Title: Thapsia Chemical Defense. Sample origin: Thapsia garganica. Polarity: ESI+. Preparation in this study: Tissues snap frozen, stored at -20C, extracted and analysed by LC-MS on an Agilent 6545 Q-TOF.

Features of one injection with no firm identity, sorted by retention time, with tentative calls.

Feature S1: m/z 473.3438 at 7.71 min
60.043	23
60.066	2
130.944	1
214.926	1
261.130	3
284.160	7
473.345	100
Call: Best ion formula, uncertain: C24H50NaO7+. This scan alone may not settle the call.

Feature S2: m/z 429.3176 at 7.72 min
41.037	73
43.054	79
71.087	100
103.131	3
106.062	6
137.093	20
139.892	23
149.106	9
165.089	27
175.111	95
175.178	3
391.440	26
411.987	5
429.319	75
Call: Best ion formula, uncertain: C22H46NaO6+. This scan alone may not settle the call. Estimated probability 0.76.
Peaks: 429.319 = C22H46NaO6+ (precursor); 175.111 = C12H15O+; 137.093 = C7H14NaO+; 43.054 = C3H7+; 41.037 = C3H5+

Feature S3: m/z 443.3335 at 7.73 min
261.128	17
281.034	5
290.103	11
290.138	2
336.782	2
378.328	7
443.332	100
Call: Best ion formula, uncertain: C23H48NaO6+. This scan alone may not settle the call.

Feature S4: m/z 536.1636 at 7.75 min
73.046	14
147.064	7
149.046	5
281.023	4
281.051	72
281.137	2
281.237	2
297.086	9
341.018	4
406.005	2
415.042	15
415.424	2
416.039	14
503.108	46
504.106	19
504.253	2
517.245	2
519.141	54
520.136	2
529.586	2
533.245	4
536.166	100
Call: Likely siloxane background ion. Estimated probability 0.95.

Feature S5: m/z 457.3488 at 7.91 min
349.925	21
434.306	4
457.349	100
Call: Best ion formula, uncertain: C24H50NaO6+. This scan alone may not settle the call.

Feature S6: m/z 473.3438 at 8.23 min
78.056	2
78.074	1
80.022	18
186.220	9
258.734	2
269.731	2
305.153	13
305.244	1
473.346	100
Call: Best ion formula, uncertain: C24H50NaO7+.

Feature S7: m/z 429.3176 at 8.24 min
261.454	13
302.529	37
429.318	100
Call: Best ion formula, uncertain: C22H46NaO6+. This scan alone may not settle the call.

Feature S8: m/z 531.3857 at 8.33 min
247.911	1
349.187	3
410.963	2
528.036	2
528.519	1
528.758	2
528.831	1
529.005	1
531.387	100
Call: The ion is C27H56NaO8+. Another ion of the same compound would help confirm this.

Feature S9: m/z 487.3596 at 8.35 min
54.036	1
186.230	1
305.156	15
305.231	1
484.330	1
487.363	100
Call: [M+Na]+ of C25H52O7; a weak lead is CCCCCCCCCCCCCOCCOCCOCCOCCOCCOCCO or something close to it. Likely class: Organooxygen compounds. Estimated probability 0.56.
Ranked candidates for C25H52O7 [M+Na]+: 0.56 CCCCCCCCCCCCCOCCOCCOCCOCCOCCOCCO; 0.05 CC(C)CCCCCCCCCCOCCOCCOCCOCCOCCOCCO; 0.39 none of these
Peaks: 487.363 = C25H52NaO7+ (precursor); 305.156 = C12H26NaO7+

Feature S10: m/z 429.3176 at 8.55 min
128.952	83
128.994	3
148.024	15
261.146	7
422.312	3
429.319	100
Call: Best ion formula, uncertain: C22H46NaO6+. This scan alone may not settle the call.

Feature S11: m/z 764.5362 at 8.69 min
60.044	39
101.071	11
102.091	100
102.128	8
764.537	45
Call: Fragments with one fitting formula: 102.128 C6H16N+, 101.071 C4H9N2O+, 60.044 C2H6NO+.

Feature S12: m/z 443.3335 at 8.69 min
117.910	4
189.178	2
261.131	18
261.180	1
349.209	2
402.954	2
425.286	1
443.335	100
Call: Best ion formula, uncertain: C23H48NaO6+. Estimated probability 0.51.
Ranked candidates for C23H48O6 [M+Na]+: 0.15 2-[2-[2-[2-(2-tridecoxyethoxy)ethoxy]ethoxy]ethoxy]ethanol, CCCCCCCCCCCCCOCCOCCOCCOCCOCCO; 0.85 none of these
Peaks: 443.335 = C23H48NaO6+ (precursor); 261.131 = C10H22NaO6+

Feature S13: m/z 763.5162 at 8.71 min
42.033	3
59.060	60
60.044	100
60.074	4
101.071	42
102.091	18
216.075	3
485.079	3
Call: Fragments with one fitting formula: 101.071 C4H9N2O+, 60.044 C2H6NO+, 59.060 C2H7N2+.

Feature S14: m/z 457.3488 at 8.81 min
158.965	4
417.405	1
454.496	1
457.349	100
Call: Best ion formula, uncertain: C24H50NaO6+. This scan alone may not settle the call.

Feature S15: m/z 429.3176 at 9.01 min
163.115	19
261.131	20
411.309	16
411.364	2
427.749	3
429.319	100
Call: Best ion formula, uncertain: C22H46NaO6+. This scan alone may not settle the call. Estimated probability 0.80.
Peaks: 429.319 = C22H46NaO6+ (precursor); 411.309 = C22H44NaO5+ (loss of H2O); 261.131 = C10H22NaO6+

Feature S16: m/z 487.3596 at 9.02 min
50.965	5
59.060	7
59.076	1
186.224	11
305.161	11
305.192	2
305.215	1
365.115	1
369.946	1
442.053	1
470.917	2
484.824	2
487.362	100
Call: Best ion formula, uncertain: C25H52NaO7+. This scan alone may not settle the call.

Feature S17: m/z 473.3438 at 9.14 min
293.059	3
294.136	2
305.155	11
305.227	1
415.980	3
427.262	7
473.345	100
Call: Best ion formula, uncertain: C24H50NaO7+.

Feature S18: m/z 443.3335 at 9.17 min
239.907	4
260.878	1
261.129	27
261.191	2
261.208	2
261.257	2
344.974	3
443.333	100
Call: Best ion formula, uncertain: C23H48NaO6+. This scan alone may not settle the call. Estimated probability 0.83.
Ranked candidates for C23H48O6 [M+Na]+: 0.13 2-[2-[2-[2-(2-tridecoxyethoxy)ethoxy]ethoxy]ethoxy]ethanol, CCCCCCCCCCCCCOCCOCCOCCOCCOCCO; 0.04 CC(C)CCCCCCCCCCOCCOCCOCCOCCOCCO; 0.83 none of these
Peaks: 443.333 = C23H48NaO6+ (precursor); 261.129 = C10H22NaO6+

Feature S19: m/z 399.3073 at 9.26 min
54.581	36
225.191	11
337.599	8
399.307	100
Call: Best ion formula, uncertain: C21H44NaO5+. This scan alone may not settle the call.

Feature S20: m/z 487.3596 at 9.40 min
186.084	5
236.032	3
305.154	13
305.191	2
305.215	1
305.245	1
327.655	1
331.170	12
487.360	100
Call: C25H52NaO7+; most likely C25H52O7 as [M+Na]+. No structure assigned. This scan alone may not settle the call. Estimated probability 0.82.
Ranked candidates for C25H52O7 [M+Na]+: 0.14 CCCCCCCCCCCCCOCCOCCOCCOCCOCCOCCO; 0.04 CCCCCCCCCCCC(C)OCCOCCOCCOCCOCCOCCO (in silico); 0.82 none of these
Peaks: 487.360 = C25H52NaO7+ (precursor); 331.170 = C14H28NaO7+; 305.154 = C12H26NaO7+

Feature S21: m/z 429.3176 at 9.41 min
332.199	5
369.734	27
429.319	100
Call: Best ion formula, uncertain: C22H46NaO6+. This scan alone may not settle the call.

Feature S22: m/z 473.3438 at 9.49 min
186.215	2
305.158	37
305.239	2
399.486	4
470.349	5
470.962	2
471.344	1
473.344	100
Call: [M+Na]+ of C24H50O7; a weak lead is Hexaethylene glycol monododecyl ether, CCCCCCCCCCCCOCCOCCOCCOCCOCCOCCO or something close to it. Likely class: Organooxygen compounds. This scan alone may not settle the call. Estimated probability 0.64.
Ranked candidates for C24H50O7 [M+Na]+: 0.64 Hexaethylene glycol monododecyl ether, CCCCCCCCCCCCOCCOCCOCCOCCOCCOCCO; 0.36 none of these
Peaks: 473.344 = C24H50NaO7+ (precursor); 305.158 = C12H26NaO7+
